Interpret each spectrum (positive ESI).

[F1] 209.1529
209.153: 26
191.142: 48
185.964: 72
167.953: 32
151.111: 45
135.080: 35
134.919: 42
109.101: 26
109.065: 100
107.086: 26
Ion C13H21O2+, likely [M+H]+ of C13H20O2; structure open. Confidence 0.79. tR 139 s.

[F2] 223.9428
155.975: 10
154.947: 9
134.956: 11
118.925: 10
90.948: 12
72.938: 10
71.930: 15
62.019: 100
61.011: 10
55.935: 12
Reads as inorganic or metal-containing ion. Confidence 0.80. tR 139 s.

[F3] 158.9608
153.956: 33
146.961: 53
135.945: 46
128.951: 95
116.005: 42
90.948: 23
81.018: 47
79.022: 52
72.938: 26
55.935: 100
Reads as inorganic or metal-containing ion. Confidence 0.80. tR 139 s.

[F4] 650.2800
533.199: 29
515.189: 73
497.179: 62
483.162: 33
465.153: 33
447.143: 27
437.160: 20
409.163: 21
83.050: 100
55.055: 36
By mass alone: 83.050 C5H7O+, 55.055 C4H7+. tR 140 s.

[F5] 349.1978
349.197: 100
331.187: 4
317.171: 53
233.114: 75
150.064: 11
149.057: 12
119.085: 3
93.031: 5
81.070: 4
Ranked ion formulas (unconfirmed): C15H29N2O7+ (78% of fragment height). By mass alone: 81.070 C6H9+. tR 140 s.

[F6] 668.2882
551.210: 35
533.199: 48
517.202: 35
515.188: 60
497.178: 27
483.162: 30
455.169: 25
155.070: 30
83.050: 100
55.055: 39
By mass alone: 83.050 C5H7O+, 55.055 C4H7+. tR 140 s.

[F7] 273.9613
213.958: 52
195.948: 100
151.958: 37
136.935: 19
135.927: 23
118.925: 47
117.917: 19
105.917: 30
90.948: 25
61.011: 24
Reads as inorganic or metal-containing ion. Confidence 0.80. tR 141 s.

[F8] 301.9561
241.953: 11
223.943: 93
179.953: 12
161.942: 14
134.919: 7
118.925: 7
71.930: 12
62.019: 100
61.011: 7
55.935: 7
Reads as inorganic or metal-containing ion. Confidence 0.80. tR 141 s.

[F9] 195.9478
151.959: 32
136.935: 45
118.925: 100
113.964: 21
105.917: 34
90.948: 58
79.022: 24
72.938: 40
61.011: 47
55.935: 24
Reads as inorganic or metal-containing ion. Confidence 0.80. tR 141 s.

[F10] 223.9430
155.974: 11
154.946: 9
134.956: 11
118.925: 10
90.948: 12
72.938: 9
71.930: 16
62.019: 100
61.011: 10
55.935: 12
Reads as inorganic or metal-containing ion. Confidence 0.80. tR 142 s.

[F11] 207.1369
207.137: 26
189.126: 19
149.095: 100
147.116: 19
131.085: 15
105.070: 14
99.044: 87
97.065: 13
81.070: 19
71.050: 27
Ion formula C13H19O2+; adduct and structure open. Confidence 0.99. tR 142 s.

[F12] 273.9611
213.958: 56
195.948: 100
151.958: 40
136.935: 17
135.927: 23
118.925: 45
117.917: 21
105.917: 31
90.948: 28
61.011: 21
Reads as inorganic or metal-containing ion. Confidence 0.80. tR 143 s.

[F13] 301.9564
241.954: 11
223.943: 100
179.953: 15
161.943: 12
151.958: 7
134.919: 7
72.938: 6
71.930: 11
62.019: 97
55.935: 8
Reads as inorganic or metal-containing ion. Confidence 0.80. tR 143 s.

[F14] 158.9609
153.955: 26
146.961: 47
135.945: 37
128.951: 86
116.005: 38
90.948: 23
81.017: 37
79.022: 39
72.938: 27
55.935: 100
Reads as inorganic or metal-containing ion. Confidence 0.80. tR 144 s.

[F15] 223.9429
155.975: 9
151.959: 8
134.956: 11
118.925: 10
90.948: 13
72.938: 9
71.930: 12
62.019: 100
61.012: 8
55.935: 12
Reads as inorganic or metal-containing ion. Confidence 0.80. tR 144 s.

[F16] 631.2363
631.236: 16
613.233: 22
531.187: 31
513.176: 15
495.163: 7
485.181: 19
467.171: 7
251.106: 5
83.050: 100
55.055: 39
Neutral losses: C6H10O4 to 485.181. By mass alone: 83.050 C5H7O+, 55.055 C4H7+. tR 144 s.

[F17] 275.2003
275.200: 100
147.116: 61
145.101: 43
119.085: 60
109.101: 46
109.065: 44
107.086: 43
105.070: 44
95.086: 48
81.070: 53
By mass alone: 119.085 C9H11+, 109.101 C8H13+, 107.086 C8H11+, 105.070 C8H9+, 95.086 C7H11+, 81.070 C6H9+. tR 145 s.

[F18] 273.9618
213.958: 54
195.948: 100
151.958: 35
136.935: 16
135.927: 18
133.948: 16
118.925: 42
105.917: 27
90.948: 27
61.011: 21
Reads as inorganic or metal-containing ion. Confidence 0.80. tR 145 s.

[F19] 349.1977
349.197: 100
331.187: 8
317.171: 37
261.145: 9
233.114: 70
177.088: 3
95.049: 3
Ranked ion formulas (unconfirmed): C15H29N2O7+ (90% of fragment height). Top candidate: [M+H]+ of C15H28N2O7. tR 145 s.

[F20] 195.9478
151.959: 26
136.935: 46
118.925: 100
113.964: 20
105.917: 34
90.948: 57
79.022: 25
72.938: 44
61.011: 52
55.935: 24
Reads as inorganic or metal-containing ion. Confidence 0.80. tR 146 s.

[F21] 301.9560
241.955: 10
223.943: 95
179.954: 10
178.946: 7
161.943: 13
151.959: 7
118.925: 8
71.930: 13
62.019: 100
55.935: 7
Reads as inorganic or metal-containing ion. Confidence 0.80. tR 146 s.

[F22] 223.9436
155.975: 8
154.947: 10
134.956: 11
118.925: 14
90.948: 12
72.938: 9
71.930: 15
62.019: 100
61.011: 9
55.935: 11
Reads as inorganic or metal-containing ion. Confidence 0.80. tR 147 s.

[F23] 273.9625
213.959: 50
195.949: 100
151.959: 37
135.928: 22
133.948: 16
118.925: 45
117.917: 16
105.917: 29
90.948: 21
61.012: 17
Reads as inorganic or metal-containing ion. Confidence 0.80. tR 147 s.

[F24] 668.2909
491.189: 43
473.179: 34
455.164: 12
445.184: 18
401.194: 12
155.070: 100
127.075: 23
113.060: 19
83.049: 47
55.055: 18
Ion formula probably C32H46NO14+. Another ion of the same compound would help confirm this. tR 148 s.

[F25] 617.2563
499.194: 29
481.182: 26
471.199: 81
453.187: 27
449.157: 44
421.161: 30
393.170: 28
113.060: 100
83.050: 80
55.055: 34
Ion formula probably C32H41O12+. Another ion of the same compound would help confirm this. tR 148 s.

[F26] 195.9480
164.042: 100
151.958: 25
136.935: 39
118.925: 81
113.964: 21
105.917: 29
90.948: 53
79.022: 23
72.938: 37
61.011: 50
Reads as inorganic or metal-containing ion. Confidence 0.80. tR 149 s.

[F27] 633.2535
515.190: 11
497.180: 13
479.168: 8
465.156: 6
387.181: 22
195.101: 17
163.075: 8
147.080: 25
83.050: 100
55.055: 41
Ion C32H41O13+, likely [M+H]+ of C32H40O13; structure open. Confidence 0.87. tR 150 s.

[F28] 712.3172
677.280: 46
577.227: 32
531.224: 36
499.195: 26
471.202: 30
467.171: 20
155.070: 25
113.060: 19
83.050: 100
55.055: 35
Ion C34H50NO15+, likely [M+NH4]+ of C34H46O15; structure open. Confidence 0.83. tR 150 s.

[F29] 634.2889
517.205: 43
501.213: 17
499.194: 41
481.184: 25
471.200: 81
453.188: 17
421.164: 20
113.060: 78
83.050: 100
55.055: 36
Ion C32H44NO12+, likely [M+NH4]+ of C32H40O12; structure open. tR 150 s.

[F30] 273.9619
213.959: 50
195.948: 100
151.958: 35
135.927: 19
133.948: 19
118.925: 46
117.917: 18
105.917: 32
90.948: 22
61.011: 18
Reads as inorganic or metal-containing ion. Confidence 0.80. tR 151 s.

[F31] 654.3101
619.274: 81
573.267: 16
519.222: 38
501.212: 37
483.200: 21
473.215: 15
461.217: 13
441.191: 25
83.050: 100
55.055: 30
Neutral losses: H2O + NH3 to 619.274. By mass alone: 83.050 C5H7O+. tR 152 s.

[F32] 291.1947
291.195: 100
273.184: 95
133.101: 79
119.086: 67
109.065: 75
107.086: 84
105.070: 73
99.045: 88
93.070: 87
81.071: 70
Ion formula C18H27O3+; adduct and structure open. Confidence 1.00. tR 152 s.

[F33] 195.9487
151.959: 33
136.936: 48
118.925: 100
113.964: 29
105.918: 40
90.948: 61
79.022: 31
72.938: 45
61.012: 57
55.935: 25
Reads as inorganic or metal-containing ion. Confidence 0.80. tR 152 s.

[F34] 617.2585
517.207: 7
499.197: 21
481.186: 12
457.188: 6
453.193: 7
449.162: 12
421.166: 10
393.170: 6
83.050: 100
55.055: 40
Ion C32H41O12+, likely [M+H]+ of C32H40O12; structure open. Confidence 0.90. tR 153 s.

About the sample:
Organism: Astrotrichilia valiandra
Mass spectrometer: Q Exactive
Material: leaves
Method: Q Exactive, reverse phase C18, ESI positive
Extract: ethyl acetate (100%)
Title: sdiv ecometabolomics toydataset
Tags: ecometabolomics
